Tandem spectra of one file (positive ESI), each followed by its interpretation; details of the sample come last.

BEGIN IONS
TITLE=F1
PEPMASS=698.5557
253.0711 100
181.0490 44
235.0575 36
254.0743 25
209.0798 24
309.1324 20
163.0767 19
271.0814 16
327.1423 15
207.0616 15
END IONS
Ion C40H76NO8+, likely [M+NH4]+ of C40H72O8; structure open. A better scan would help confirm this. RT 617 s.
Peak formulas, by exact mass: 181.0490: C9H9O4+; 209.0798: C11H13O4+; 253.0711: C12H13O6+; 271.0814: C12H15O7+; 309.1324: C16H21O6+; 327.1423: C16H23O7+

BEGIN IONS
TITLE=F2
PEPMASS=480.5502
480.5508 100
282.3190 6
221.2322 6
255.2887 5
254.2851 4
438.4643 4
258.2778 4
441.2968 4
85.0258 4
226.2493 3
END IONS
Best ion formula, uncertain: C33H70N+. A better scan would help confirm this. RT 623 s.

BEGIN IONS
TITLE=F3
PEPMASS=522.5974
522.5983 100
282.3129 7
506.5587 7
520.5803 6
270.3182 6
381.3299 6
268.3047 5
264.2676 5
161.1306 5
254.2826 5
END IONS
Best ion formula, uncertain: C36H76N+. RT 630 s.

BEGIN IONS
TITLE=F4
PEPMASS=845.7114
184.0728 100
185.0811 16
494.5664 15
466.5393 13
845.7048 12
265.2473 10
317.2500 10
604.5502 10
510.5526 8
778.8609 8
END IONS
Likely the lipid PC O-40:2 (C48H94NO7P, [M+NH4]+). RT 633 s.
Peak formulas, by exact mass: 184.0728: C5H15NO4P+; 185.0811: C9H13O4+; 494.5664: C34H72N+; 845.7048: C48H98N2O7P+ precursor

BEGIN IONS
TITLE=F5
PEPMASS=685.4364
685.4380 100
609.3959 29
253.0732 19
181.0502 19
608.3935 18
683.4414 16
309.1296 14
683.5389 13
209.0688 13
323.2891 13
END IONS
Ion formula C42H63NaO4P+; adduct and structure open. This ion alone may not settle the call. RT 636 s.

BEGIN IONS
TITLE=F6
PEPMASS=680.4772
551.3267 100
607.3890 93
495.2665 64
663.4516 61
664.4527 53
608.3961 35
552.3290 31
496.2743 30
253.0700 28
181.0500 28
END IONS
Best ion formula, uncertain: C42H67NO4P+. RT 637 s.
Peak formulas, by exact mass: 495.2665: C30H40O4P+; 496.2743: C30H41O4P+•; 551.3267: C34H48O4P+; 607.3890: C38H56O4P+; 608.3961: C38H57O4P+•; 663.4516: C42H64O4P+

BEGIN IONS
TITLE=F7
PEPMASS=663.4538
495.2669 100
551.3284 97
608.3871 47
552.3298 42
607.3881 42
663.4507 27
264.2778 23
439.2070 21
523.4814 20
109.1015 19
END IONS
[M+H]+ of C42H63O4P; a weak lead is Tris(2,4-di-tert-butylphenyl)phosphate, CC(C)(C)c1ccc(OP(=O)(Oc2ccc(C(C)(C)C)cc2C(C)(C)C)Oc2ccc(C(C)(C)C)cc2C(C)(C)C)c(C(C)(C)C)c1 or something close to it. RT 639 s.

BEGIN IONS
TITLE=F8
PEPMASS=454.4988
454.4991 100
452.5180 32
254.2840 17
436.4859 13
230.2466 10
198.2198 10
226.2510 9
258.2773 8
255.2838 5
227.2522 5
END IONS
Best ion formula, uncertain: C30H64NO+. RT 645 s.

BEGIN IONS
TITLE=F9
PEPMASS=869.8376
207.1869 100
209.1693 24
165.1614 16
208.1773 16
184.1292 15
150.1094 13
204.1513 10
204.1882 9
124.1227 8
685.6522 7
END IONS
Formula: undetermined. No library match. RT 652 s.

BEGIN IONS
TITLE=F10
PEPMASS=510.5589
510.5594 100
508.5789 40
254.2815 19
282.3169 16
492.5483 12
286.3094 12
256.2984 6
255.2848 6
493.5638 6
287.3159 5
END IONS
Best ion formula, uncertain: C34H72NO+. A better scan would help confirm this. RT 674 s.

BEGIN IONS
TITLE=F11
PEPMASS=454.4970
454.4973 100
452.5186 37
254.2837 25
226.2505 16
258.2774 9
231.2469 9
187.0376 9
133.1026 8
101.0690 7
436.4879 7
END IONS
Ion formula C30H64NO+; adduct and structure open. A better scan would help confirm this. RT 677 s.

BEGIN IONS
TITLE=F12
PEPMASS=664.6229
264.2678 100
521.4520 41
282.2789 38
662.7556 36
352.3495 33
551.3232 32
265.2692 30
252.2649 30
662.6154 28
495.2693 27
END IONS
A weak lead: Cer 42:2;O3, C42H81NO4, [M+H]+. Some main peaks are unassigned, so the spectrum may be mixed. RT 681 s.

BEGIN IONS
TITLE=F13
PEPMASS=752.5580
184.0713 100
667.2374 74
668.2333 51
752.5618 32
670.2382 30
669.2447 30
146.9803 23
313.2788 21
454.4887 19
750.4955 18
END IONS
Best ion formula, uncertain: C43H79NO7P+. RT 691 s.

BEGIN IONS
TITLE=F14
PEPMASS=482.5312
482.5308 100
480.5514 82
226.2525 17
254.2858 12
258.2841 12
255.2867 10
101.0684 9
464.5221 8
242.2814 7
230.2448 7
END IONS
Formula: undetermined. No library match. RT 706 s.

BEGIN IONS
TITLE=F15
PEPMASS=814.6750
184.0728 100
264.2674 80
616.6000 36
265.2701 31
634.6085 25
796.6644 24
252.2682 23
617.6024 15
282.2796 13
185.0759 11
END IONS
Precursor loses H2O to 796.6644, C6H12O6 to 634.6085. Formula: undetermined. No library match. RT 708 s.

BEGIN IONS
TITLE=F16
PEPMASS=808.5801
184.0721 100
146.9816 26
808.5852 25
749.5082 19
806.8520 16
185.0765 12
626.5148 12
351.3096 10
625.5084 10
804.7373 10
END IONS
Best ion formula, uncertain: C44H84NNaO8P+. A better scan would help confirm this. RT 712 s.
Peak formulas, by exact mass: 146.9816: C2H5NaO4P+; 749.5082: C41H75NaO8P+; 808.5852: C44H84NNaO8P+ precursor

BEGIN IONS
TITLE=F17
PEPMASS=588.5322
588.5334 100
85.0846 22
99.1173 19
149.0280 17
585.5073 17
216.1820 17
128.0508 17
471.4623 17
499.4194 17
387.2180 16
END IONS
Best ion formula, uncertain: C36H71NNaO3+. This ion alone may not settle the call. Some main peaks are unassigned, so the spectrum may be mixed. RT 716 s.

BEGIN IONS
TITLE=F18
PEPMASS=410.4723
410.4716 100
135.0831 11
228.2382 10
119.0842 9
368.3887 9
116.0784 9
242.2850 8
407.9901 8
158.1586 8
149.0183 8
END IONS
Best ion formula, uncertain: C28H60N+. RT 718 s.

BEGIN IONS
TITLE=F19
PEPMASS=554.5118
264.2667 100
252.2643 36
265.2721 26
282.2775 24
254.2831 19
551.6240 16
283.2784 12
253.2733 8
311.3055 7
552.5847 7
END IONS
Likely the lipid Cer 34:1;O3 (C34H67NO4, [M+H]+). RT 726 s.
Peak formulas, by exact mass: 254.2831: C17H36N+; 264.2667: C18H34N+; 282.2775: C18H36NO+

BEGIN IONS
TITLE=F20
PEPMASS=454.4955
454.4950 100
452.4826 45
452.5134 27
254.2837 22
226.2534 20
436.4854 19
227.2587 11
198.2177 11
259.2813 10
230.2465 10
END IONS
Best ion formula, uncertain: C30H64NO+. A better scan would help confirm this. RT 728 s.

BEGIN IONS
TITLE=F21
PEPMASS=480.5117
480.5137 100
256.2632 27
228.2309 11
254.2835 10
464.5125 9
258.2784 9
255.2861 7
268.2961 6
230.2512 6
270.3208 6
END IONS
Best ion formula, uncertain: C32H66NO+. A better scan would help confirm this. RT 728 s.

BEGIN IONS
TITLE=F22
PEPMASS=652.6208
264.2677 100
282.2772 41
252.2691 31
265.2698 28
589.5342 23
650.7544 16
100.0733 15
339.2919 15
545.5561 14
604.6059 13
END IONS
A weak lead: Cer 41:1;O3, C41H81NO4, [M+H]+. RT 733 s.

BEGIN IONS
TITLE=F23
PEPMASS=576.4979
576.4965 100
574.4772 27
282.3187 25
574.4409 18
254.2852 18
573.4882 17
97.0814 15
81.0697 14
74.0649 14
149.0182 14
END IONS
Best ion formula, uncertain: C34H67NNaO4+. This ion alone may not settle the call. RT 734 s.

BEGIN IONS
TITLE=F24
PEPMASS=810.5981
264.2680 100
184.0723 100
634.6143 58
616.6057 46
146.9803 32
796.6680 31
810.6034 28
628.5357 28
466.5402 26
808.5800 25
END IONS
Likely the lipid PC 38:4 (C46H84NO8P, [M+H]+). RT 735 s.
Peak formulas, by exact mass: 184.0723: C5H15NO4P+; 264.2680: C18H34N+; 634.6143: C41H80NO3+; 810.6034: C46H85NO8P+ precursor

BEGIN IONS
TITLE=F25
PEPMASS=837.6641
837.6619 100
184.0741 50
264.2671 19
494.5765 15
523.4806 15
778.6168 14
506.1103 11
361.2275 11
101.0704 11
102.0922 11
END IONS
Small ions: 102.0922 C5H12NO+, 101.0704 C4H9N2O+. Formula: undetermined. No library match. RT 740 s.

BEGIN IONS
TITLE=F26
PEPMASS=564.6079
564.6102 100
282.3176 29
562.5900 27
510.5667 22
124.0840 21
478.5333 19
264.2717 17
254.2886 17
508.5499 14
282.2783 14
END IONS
Best ion formula, uncertain: C38H78NO+. Some main peaks are unassigned, so the spectrum may be mixed. RT 740 s.

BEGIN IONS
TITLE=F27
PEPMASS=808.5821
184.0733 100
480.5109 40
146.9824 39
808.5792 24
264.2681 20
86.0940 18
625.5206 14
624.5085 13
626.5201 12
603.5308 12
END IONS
Ion C46H83NO8P+, likely [M+H]+ of C46H82NO8P; structure open. Likely class: Glycerophospholipids. RT 746 s.
Peak formulas, by exact mass: 184.0733: C5H15NO4P+; 264.2681: C18H34N+; 480.5109: C32H66NO+; 603.5308: C39H71O4+; 624.5085: C37H71NO4P+; 625.5206: C41H69O4+; 808.5792: C46H83NO8P+ precursor

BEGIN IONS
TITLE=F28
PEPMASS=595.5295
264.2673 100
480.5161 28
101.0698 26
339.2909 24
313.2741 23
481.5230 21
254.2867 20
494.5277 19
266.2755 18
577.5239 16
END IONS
Best ion formula, uncertain: C37H71O5+. Some main peaks are unassigned, so the spectrum may be mixed. RT 748 s.

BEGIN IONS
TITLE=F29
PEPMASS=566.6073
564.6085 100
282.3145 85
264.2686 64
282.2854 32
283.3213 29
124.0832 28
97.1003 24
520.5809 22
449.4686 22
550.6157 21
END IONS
Small ions: 97.1003 C7H13+. Formula: undetermined. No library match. RT 749 s.

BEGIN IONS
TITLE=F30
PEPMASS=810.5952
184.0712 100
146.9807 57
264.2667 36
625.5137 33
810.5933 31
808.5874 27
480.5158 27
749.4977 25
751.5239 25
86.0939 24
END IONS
Best ion formula, uncertain: C44H86NNaO8P+. This ion alone may not settle the call. RT 766 s.
Peak formulas, by exact mass: 146.9807: C2H5NaO4P+; 480.5158: C32H66NO+; 751.5239: C41H77NaO8P+; 810.5933: C44H86NNaO8P+ precursor

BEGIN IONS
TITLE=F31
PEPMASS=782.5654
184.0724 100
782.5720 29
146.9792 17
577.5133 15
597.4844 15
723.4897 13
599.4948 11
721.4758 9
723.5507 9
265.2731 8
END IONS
Ion C44H81NO8P+, likely [M+H]+ of C44H80NO8P; structure open. RT 767 s.
Peak formulas, by exact mass: 184.0724: C5H15NO4P+; 782.5720: C44H81NO8P+ precursor

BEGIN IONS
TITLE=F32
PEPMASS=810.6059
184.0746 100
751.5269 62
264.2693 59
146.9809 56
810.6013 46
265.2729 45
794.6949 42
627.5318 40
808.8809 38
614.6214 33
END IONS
Best ion formula, uncertain: C46H85NO8P+. A better scan would help confirm this. RT 770 s.
Peak formulas, by exact mass: 184.0746: C12H10NO+; 264.2693: C18H34N+; 614.6214: C42H80NO+; 627.5318: C41H71O4+; 751.5269: C43H76O8P+; 810.6013: C46H85NO8P+ precursor

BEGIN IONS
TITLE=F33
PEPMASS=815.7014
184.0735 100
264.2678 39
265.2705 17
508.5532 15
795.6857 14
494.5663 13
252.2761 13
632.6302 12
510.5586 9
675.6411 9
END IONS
Likely the lipid SM 42:1;O2 (C47H95N2O6P, [M+H]+). RT 772 s.
Peak formulas, by exact mass: 184.0735: C5H15NO4P+; 264.2678: C18H34N+; 494.5663: C34H72N+; 510.5586: C34H72NO+; 632.6302: C42H82NO2+

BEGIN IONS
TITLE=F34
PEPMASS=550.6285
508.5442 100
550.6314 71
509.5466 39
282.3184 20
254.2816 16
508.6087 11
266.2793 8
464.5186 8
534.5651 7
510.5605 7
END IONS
Best ion formula, uncertain: C38H80N+. Some main peaks are unassigned, so the spectrum may be mixed. RT 775 s.

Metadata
Organism listed for the study: Pseudomonas aeruginosa group
Instrument: maXis
Material: sputum culture in artificial CF medium
Setting: pH 7.5
Data set: WinCF pH Experiments
Keywords: cystic fibrosis
